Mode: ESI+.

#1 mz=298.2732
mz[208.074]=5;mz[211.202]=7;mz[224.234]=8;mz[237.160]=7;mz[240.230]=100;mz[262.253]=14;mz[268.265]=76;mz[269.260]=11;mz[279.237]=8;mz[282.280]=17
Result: Ion formula probably C18H36NO2+. RT 359 s.

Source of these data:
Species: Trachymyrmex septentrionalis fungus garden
Acquired on: maXis
This injection: extract: dichloromethane/methanol; method: C18 reversed phase, ESI, maXis Q-TOF; material: fungus garden
Title: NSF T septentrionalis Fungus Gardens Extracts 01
